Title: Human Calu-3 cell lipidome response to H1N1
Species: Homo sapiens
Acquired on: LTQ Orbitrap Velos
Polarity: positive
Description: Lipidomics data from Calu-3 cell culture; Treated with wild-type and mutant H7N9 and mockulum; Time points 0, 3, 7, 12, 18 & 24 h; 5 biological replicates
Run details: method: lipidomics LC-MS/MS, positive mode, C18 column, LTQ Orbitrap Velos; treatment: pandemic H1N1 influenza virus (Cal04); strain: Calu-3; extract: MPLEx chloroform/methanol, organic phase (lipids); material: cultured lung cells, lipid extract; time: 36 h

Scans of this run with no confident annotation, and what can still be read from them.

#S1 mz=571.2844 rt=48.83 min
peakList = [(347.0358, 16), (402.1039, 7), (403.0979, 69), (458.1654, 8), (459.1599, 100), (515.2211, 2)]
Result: Candidate ion formulas, none certain: C27H43N2O11+, score 0.10.

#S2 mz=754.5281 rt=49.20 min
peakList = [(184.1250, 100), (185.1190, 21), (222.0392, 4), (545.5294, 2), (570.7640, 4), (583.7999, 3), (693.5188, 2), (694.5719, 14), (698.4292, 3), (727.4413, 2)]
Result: Candidate ion formulas, none certain: C45H72NO8+, score 0.10.

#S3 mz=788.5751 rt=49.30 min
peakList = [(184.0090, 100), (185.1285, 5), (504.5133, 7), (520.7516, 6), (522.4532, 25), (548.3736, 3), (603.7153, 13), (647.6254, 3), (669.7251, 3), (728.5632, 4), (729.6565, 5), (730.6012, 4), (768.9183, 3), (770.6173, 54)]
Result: Tentative composition C43H83NO9P+. This scan alone may not settle the call.

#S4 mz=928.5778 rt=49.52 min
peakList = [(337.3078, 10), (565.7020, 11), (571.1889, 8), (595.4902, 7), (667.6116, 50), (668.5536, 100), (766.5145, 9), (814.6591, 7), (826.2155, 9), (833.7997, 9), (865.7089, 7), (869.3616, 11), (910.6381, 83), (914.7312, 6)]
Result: Tentative composition C52H82NO13+. This scan alone may not settle the call.

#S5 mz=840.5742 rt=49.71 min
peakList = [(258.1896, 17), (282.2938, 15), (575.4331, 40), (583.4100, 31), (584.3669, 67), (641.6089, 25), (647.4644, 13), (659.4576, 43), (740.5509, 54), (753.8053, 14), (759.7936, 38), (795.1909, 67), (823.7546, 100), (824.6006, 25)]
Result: Tentative composition C46H83NO10P+.

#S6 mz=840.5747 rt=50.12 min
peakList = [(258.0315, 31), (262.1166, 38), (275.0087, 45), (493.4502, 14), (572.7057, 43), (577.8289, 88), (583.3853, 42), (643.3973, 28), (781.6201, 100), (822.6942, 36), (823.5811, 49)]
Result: Tentative composition C46H83NO10P+. This scan alone may not settle the call.

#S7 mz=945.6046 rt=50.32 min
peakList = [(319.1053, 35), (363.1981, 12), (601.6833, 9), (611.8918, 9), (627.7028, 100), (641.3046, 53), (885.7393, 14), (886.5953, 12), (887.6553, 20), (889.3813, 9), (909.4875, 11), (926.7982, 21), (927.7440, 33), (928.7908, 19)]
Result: Tentative composition C52H85N2O13+. Much of the strong signal is not assigned to this ion.

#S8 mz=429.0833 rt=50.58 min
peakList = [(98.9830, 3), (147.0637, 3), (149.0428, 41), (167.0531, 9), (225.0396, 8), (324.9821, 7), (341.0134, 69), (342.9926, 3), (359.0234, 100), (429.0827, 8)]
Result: Reads as magnesium adduct ion (MgC18H19N3O6S+). Estimated probability 0.51.

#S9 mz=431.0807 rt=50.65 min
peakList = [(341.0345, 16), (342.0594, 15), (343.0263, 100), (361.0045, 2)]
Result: Reads as inorganic or metal-containing ion. This scan alone may not settle the call. Estimated probability 0.78.

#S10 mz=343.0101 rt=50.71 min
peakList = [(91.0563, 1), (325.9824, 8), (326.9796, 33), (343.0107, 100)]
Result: Reads as inorganic or metal-containing ion. Estimated probability 0.80.

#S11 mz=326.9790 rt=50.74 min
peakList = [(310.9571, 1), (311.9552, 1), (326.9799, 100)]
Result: Reads as inorganic or metal-containing ion. This scan alone may not settle the call. Estimated probability 0.58.

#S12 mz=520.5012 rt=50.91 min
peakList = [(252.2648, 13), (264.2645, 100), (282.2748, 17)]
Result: Tentative composition C34H64NO2+. What was isolated is the M+2 isotope of that ion.

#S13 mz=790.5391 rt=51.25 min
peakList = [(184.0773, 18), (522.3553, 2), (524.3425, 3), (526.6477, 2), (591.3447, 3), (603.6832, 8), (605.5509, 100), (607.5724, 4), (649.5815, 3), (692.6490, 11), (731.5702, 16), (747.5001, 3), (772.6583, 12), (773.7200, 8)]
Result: Ion C45H77NO8P+, likely [M+H-H2O]+ of C45H78NO9P; structure open. Estimated probability 0.77.
Annotated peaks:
- m/z 605.5509 C39H73O4+

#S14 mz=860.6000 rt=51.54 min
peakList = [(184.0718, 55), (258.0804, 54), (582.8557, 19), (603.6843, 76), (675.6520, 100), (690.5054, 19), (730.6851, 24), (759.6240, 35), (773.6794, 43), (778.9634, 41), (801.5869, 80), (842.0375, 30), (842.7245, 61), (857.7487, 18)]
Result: Tentative composition C46H87NO11P+.

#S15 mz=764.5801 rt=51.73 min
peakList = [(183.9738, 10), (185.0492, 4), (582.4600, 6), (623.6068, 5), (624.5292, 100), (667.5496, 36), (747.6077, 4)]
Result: Likely the lipid PS O-35:0 (C41H82NO9P, [M+H]+). This scan alone may not settle the call. Estimated probability 0.71.
Annotated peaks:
- m/z 624.5292 C34H75NO6P+

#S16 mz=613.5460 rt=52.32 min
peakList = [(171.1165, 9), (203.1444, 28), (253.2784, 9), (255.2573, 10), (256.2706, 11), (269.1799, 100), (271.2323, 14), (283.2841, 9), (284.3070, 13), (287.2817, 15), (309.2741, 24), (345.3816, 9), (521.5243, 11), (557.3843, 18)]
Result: Low-mass fragments fit 171.1165 C13H15+.

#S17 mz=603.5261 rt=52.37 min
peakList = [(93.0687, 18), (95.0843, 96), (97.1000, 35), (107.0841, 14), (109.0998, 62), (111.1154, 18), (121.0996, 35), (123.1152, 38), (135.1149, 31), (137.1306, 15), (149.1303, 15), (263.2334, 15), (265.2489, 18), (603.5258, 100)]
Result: Tentative composition C39H69O4+. What was isolated is the M+2 isotope of that ion.

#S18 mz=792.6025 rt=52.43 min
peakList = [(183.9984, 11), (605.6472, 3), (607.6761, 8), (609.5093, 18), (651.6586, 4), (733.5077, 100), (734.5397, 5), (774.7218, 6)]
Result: Tentative composition C43H85NO9P+. What was isolated is the M+2 isotope of that ion.

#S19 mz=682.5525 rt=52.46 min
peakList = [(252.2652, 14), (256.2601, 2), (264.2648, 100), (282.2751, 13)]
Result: Reads as inorganic or metal-containing ion. This scan alone may not settle the call. Estimated probability 0.78.

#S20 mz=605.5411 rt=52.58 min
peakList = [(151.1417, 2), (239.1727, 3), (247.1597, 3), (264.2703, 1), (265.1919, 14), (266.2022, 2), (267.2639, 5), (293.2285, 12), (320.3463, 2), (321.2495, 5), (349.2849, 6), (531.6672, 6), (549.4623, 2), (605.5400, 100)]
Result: Tentative composition C39H71O4+. What was isolated is the M+2 isotope of that ion.

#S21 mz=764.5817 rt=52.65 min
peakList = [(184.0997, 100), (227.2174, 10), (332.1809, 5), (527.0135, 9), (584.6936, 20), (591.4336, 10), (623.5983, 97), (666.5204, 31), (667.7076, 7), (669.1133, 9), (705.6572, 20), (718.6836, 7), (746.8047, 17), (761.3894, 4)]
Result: Tentative composition C41H83NO9P+. This scan alone may not settle the call.

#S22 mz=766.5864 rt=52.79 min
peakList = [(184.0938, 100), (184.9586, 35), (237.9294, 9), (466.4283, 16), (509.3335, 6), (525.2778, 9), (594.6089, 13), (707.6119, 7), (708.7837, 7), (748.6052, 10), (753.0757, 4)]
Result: Tentative composition C41H83NO9P+. What was isolated is the M+2 isotope of that ion.

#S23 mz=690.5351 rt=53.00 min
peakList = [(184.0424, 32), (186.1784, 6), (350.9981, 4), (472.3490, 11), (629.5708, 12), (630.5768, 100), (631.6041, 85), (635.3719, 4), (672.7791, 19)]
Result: Reads as inorganic or metal-containing ion. Estimated probability 0.65.

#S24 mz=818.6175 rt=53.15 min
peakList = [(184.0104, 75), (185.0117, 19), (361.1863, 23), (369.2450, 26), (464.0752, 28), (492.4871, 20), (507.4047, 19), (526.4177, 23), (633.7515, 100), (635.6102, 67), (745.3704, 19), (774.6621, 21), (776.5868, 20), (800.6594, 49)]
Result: Tentative composition C45H87NO9P+. What was isolated is the M+2 isotope of that ion.

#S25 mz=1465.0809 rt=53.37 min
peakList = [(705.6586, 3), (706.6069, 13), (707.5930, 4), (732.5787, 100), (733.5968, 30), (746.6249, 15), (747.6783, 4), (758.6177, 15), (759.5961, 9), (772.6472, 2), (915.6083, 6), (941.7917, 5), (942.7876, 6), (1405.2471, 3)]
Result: Tentative composition C82H152N3O14P2+. Another ion of the same compound would help confirm this. Much of the strong signal is not assigned to this ion.

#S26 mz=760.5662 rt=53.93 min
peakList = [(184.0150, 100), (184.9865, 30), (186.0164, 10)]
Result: Tentatively the lipid PC 34:2 (C42H80NO8P, [M+H]+). What was isolated is the M+2 isotope of that ion. Estimated probability 0.50.

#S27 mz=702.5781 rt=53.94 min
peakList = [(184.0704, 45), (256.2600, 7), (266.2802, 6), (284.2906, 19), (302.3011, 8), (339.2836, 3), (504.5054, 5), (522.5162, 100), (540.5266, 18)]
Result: Mass differences fit C6H10O5 to 540.5266, C6H12O6 to 522.5162.

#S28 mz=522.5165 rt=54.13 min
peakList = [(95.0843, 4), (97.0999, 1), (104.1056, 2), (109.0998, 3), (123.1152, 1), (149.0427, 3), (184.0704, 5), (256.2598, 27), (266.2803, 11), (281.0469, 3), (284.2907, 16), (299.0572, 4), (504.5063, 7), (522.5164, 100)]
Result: Tentative composition C34H66NO2+. What was isolated is the M+2 isotope of that ion.

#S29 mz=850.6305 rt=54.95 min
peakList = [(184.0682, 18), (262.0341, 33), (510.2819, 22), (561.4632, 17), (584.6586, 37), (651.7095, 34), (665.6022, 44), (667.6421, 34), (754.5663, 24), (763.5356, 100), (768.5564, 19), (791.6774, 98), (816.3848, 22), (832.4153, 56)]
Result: Tentative composition C49H89NO8P+. This scan alone may not settle the call. Much of the strong signal is not assigned to this ion.
